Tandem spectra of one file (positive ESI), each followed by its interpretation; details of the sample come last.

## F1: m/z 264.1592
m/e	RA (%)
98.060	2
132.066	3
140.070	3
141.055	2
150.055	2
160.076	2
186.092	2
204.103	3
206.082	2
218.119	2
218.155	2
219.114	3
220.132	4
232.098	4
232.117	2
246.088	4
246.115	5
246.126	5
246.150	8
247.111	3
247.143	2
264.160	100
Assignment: C15H22NO3+; most likely C15H21NO3 as [M+H]+. No structure assigned. Confidence 0.79. Retention 171 s.
Peak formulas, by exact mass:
  98.060: C5H8NO+ (loss of C10H14O2)
  132.066: C5H10NO3+ (loss of C10H12)
  140.070: C7H10NO2+ (loss of C8H12O)
  141.055: C7H9O3+ (loss of C8H13N)
  150.055: C8H8NO2+ (loss of C7H14O)
  160.076: C10H10NO+ (loss of C5H12O2)
  186.092: C12H12NO+ (loss of C3H10O2)
  204.103: C12H14NO2+ (loss of C3H8O)
  206.082: C11H12NO3+ (loss of C4H10)
  218.155: C14H20NO+ (loss of CH2O2)
  246.126: C15H18O3+•
  246.150: C15H20NO2+ (loss of H2O)
  264.160: C15H22NO3+ (precursor)

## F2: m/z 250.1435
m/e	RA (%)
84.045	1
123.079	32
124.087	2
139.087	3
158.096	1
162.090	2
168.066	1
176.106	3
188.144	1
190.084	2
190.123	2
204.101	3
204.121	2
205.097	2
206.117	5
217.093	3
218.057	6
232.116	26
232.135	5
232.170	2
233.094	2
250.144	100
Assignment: Ion formula probably C14H20NO3+. Retention 174 s.

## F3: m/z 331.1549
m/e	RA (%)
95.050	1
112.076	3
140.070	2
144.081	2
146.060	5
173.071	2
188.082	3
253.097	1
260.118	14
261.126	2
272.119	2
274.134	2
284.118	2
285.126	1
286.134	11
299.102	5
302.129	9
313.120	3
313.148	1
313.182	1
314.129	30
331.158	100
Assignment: Ion formula probably C20H19N4O+. Confidence 0.66. Retention 174 s.
Peak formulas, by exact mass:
  95.050: C6H7O+
  112.076: C6H10NO+
  144.081: C10H10N+ (loss of C10H9N3O)
  146.060: C9H8NO+ (loss of C11H11N3)
  173.071: C10H9N2O+ (loss of C10H10N2)
  188.082: C10H10N3O+ (loss of C10H9N)
  260.118: C17H14N3+ (loss of C3H5NO)
  272.119: C18H14N3+ (loss of C2H5NO)
  274.134: C18H16N3+ (loss of C2H3NO)
  284.118: C19H14N3+ (loss of CH5NO)
  286.134: C19H16N3+ (loss of CH3NO)
  302.129: C19H16N3O+ (loss of CH3N)
  314.129: C20H16N3O+ (loss of NH3)
  331.158: C20H19N4O+ (precursor)

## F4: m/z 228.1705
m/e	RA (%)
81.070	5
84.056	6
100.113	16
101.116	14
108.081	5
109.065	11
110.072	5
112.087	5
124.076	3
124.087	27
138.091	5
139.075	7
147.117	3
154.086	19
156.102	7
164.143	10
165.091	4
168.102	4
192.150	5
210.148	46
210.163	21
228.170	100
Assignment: Ion formula probably C11H22N3O2+. The call may need more than this one scan. Confidence 0.76. Retention 174 s.
Peak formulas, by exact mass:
  81.070: C6H9+ (loss of C5H13N3O2)
  84.056: C3H6N3+ (loss of C8H16O2)
  100.113: C6H14N+ (loss of C5H8N2O2)
  108.081: C7H10N+ (loss of C4H12N2O2)
  109.065: C7H9O+ (loss of C4H13N3O)
  110.072: C5H8N3+ (loss of C6H14O2)
  112.087: C5H10N3+ (loss of C6H12O2)
  124.076: C7H10NO+ (loss of C4H12N2O)
  124.087: C6H10N3+ (loss of C5H12O2)
  138.091: C8H12NO+ (loss of C3H10N2O)
  139.075: C8H11O2+ (loss of C3H11N3)
  154.086: C8H12NO2+ (loss of C3H10N2)
  156.102: C8H14NO2+ (loss of C3H8N2)
  168.102: C9H14NO2+ (loss of C2H8N2)
  192.150: C11H18N3+ (loss of 2 H2O)
  228.170: C11H22N3O2+ (precursor)

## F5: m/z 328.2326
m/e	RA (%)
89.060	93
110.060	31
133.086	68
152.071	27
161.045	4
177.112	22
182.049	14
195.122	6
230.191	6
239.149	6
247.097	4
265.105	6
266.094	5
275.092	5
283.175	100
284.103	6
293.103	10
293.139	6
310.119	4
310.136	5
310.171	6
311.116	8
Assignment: Ion formula probably C14H34NO7+. Class: Organooxygen compounds. Confidence 0.90. Retention 175 s.
Peak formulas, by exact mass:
  89.060: C4H9O2+
  152.071: C8H10NO2+ (loss of C6H24O5)
  161.045: C6H9O5+ (loss of C8H25NO2)
  177.112: C8H17O4+ (loss of C6H17NO3)
  195.122: C8H19O5+ (loss of C6H15NO2)
  239.149: C10H23O6+ (loss of C4H11NO)
  283.175: C12H27O7+ (loss of C2H7N)

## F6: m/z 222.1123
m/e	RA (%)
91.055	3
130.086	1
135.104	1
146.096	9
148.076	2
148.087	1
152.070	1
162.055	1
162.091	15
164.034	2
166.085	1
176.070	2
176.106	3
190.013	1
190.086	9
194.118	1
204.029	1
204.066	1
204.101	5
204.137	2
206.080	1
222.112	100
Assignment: C12H16NO3+; most likely C12H15NO3 as [M+H]+. No structure assigned. Confidence 0.84. Retention 175 s.
Peak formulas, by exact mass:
  91.055: C7H7+ (loss of C5H9NO3)
  130.086: C6H12NO2+ (loss of C6H4O)
  146.096: C10H12N+ (loss of C2H4O3)
  148.076: C9H10NO+ (loss of C3H6O2)
  152.070: C8H10NO2+ (loss of C4H6O)
  162.055: C9H8NO2+ (loss of C3H8O)
  162.091: C10H12NO+ (loss of C2H4O2)
  164.034: C8H6NO3+ (loss of C4H10)
  176.070: C10H10NO2+ (loss of C2H6O)
  190.086: C11H12NO2+ (loss of CH4O)
  194.118: C11H16NO2+ (loss of CO)
  222.112: C12H16NO3+ (precursor)

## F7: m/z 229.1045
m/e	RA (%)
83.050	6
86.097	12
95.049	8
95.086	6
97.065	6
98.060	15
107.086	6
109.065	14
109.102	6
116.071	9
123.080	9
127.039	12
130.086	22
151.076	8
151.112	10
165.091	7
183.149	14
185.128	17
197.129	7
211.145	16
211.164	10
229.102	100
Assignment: By mass alone: 98.060 C5H8NO+. No formula scored well. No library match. Retention 178 s.

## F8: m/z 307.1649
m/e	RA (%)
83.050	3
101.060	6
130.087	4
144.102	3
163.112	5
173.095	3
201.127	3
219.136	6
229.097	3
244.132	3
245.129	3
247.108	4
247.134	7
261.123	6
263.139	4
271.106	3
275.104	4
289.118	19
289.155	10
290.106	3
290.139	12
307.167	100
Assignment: Ion formula probably C16H23N2O4+. Confidence 0.59. Retention 180 s.
Peak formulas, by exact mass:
  83.050: C5H7O+
  101.060: C5H9O2+
  130.087: C6H12NO2+ (loss of C10H11NO2)
  144.102: C7H14NO2+ (loss of C9H9NO2)
  163.112: C11H15O+ (loss of C5H8N2O3)
  229.097: C13H13N2O2+ (loss of C3H10O2)
  245.129: C14H17N2O2+ (loss of C2H6O2)
  247.108: C13H15N2O3+ (loss of C3H8O)
  247.134: C15H19O3+ (loss of CH4N2O)
  261.123: C14H17N2O3+ (loss of C2H6O)
  263.139: C14H19N2O3+ (loss of C2H4O)
  289.155: C16H21N2O3+ (loss of H2O)
  290.139: C16H20NO4+ (loss of NH3)
  307.167: C16H23N2O4+ (precursor)

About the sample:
Source given for the study: environmental samples
Acquired on: Q Exactive
Preparation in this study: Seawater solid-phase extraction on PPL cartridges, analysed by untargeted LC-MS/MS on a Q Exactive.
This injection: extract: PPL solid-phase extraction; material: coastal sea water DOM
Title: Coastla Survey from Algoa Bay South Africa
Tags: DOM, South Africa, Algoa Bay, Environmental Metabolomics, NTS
